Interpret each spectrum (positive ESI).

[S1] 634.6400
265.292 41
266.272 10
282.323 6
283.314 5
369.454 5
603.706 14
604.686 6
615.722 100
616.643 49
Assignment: Reads as inorganic or metal-containing ion. It comes off at 1521 s.

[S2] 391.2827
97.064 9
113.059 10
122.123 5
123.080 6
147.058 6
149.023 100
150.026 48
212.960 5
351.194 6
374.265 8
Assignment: Likely formula C24H38O4 ([M+H]+, ion C24H39O4+). Class: Benzene and substituted derivatives. It comes off at 1553 s.
Possible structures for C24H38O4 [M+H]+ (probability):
- Dioctyl Phthalate, CCCCCCCCOC(=O)c1ccccc1C(=O)OCCCCCCCC 0.07
- Diisooctyl phthalate, CC(C)CCCCCOC(=O)c1ccccc1C(=O)OCCCCCC(C)C 0.05
- Di-n-2-propylpentylphthalate, CCCC(CCC)COC(=O)c1ccccc1C(=O)OCC(CCC)CCC 0.04
- none of these 0.84
Peak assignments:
- 149.023 = C8H5O3+
- 123.080 = C8H11O+
- 113.059 = C6H9O2+
- 97.064 = C6H9O+

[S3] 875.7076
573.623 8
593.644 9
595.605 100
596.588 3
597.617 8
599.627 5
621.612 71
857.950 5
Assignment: The ion is C55H96NaO6+. A better scan would help confirm this. It comes off at 1610 s.

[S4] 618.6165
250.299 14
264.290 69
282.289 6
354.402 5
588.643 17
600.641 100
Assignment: Ion formula probably C41H80NO2+. A better scan would help confirm this. Much of the strong signal is not assigned to this ion. It comes off at 1501 s.

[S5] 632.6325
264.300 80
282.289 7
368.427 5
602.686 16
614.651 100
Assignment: Ion formula probably C42H82NO2+. A better scan would help confirm this. Much of the strong signal is not assigned to this ion. It comes off at 1524 s.

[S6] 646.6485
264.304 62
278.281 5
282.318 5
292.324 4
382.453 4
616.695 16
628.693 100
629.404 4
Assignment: The ion is C43H84NO2+. A better scan would help confirm this. Much of the strong signal is not assigned to this ion. It comes off at 1549 s.

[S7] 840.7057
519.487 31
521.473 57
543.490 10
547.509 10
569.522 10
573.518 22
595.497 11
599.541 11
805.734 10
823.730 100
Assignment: Ion formula probably C53H94NO6+. It comes off at 1568 s.

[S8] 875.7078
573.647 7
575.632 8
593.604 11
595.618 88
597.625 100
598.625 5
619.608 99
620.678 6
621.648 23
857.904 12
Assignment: The ion is C55H96NaO6+. A better scan would help confirm this. It comes off at 1618 s.

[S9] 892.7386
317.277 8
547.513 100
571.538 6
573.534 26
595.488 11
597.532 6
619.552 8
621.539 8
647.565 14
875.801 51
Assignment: Ion formula probably C57H98NO6+. A better scan would help confirm this. It comes off at 1585 s.

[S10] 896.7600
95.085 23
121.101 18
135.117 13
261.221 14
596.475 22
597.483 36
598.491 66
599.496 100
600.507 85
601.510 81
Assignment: Ion formula probably C57H100NO6+. What was isolated is the M+2 isotope of that ion. It comes off at 1596 s.

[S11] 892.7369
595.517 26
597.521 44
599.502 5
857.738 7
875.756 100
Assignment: The ion is C57H98NO6+. A better scan would help confirm this. Much of the strong signal is not assigned to this ion. It comes off at 1563 s.

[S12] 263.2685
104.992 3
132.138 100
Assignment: Ion formula probably C14H35N2O2+. It comes off at 1506 s.
Peak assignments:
- 132.138 = C7H18NO+

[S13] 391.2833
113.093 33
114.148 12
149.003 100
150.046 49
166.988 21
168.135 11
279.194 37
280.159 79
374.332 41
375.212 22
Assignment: Ion formula probably C24H39O4+. Much of the strong signal is not assigned to this ion. It comes off at 1520 s.

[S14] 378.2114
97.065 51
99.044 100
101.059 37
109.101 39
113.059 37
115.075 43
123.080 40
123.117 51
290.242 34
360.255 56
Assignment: Ion formula probably C17H32NO8+. A better scan would help confirm this. It comes off at 1518 s.
Possible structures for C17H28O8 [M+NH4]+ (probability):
- CC(=O)OCC1OC(OCCCCC(=O)O)C(C)C(C)C1OC(C)=O 0.18
- CCCC(=O)OCC1OC(OC)C(OC(=O)CCC(=O)O)C(C)C1C 0.03
- CC(=O)OCC1OC(OCCCCC(=O)O)C(OC(C)=O)C(C)C1C 0.03
- none of these 0.76
Peak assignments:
- 123.117 = C9H15+
- 123.080 = C8H11O+
- 115.075 = C6H11O2+
- 113.059 = C6H9O2+
- 109.101 = C8H13+
- 101.059 = C5H9O2+
- 99.044 = C5H7O2+
- 97.065 = C6H9O+

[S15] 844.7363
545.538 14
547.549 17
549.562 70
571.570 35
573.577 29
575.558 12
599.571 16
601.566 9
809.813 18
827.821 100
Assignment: The ion is C53H98NO6+. A better scan would help confirm this. It comes off at 1620 s.

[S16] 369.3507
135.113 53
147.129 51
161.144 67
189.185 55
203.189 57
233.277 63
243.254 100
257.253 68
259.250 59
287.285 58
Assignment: Ion formula probably C27H45+. A better scan would help confirm this. Much of the strong signal is not assigned to this ion. It comes off at 1532 s.

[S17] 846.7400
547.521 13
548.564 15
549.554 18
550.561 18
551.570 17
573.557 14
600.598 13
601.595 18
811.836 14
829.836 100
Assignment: Ion formula probably C53H98NO6+. What was isolated is the M+2 isotope of that ion. It comes off at 1614 s.

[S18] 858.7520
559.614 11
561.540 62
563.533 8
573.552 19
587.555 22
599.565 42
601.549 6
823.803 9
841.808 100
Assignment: Ion formula probably C54H100NO6+. Much of the strong signal is not assigned to this ion. It comes off at 1623 s.

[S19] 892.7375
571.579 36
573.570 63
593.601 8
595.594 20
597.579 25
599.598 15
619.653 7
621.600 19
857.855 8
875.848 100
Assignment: Ion formula probably C57H98NO6+. It comes off at 1575 s.

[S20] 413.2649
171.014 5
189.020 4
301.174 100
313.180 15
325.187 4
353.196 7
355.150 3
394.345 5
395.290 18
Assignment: Ion formula probably C24H38NaO4+. A better scan would help confirm this. It comes off at 1528 s.

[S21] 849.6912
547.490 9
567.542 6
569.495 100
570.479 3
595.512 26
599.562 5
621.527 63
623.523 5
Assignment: The ion is C53H94NaO6+. A better scan would help confirm this. It comes off at 1608 s.

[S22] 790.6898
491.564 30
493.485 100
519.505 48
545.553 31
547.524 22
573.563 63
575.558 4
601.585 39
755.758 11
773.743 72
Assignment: The ion is C49H92NO6+. A better scan would help confirm this. It comes off at 1567 s.

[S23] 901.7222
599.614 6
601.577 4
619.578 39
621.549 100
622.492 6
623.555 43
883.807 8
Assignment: The ion is C57H98NaO6+. A better scan would help confirm this. It comes off at 1616 s.

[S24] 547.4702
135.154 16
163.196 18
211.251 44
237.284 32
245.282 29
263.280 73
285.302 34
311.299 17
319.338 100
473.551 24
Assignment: The ion is C35H63O4+. A better scan would help confirm this. It comes off at 1608 s.

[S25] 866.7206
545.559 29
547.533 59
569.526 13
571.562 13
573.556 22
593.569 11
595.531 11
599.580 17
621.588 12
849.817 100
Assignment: Ion formula probably C55H96NO6+. A better scan would help confirm this. It comes off at 1572 s.

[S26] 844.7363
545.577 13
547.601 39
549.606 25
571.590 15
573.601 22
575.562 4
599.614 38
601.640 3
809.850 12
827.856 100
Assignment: The ion is C53H98NO6+. A better scan would help confirm this. It comes off at 1612 s.

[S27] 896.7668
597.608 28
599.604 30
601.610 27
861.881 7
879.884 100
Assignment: Ion formula probably C57H102NO6+. Much of the strong signal is not assigned to this ion. It comes off at 1620 s.

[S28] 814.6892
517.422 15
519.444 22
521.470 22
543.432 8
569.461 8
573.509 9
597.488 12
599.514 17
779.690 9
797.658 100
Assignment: Ion formula probably C51H92NO6+. A better scan would help confirm this. It comes off at 1553 s.

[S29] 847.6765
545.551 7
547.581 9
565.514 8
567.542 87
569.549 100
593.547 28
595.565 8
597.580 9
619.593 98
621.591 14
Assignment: The ion is C53H92NaO6+. A better scan would help confirm this. It comes off at 1585 s.

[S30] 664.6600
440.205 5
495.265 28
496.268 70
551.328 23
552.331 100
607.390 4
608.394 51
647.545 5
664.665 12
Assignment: Ion formula probably C43H86NO3+. Much of the strong signal is not assigned to this ion. It comes off at 1536 s.

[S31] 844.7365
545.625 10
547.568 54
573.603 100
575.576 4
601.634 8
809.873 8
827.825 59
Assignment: Ion formula probably C53H98NO6+. It comes off at 1603 s.

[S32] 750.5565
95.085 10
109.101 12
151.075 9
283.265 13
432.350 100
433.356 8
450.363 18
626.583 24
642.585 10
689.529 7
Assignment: By mass alone: 151.075 C9H11O2+, 109.101 C8H13+, 95.085 C7H11+. No formula scored well. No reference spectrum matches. It comes off at 1533 s.

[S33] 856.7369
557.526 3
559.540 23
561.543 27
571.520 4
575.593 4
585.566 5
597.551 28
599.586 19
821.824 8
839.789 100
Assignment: Ion formula probably C54H98NO6+. A better scan would help confirm this. Much of the strong signal is not assigned to this ion. It comes off at 1601 s.

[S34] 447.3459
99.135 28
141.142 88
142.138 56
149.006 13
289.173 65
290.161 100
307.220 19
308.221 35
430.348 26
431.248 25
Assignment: Ion formula probably C28H47O4+. A better scan would help confirm this. Much of the strong signal is not assigned to this ion. It comes off at 1541 s.

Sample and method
Organism or sample type: Homo sapiens
Mass spectrometer: LTQ Velos ETD
Sample metadata: method: LC-MS/MS lipidomics, positive mode; material: blood plasma
Dataset: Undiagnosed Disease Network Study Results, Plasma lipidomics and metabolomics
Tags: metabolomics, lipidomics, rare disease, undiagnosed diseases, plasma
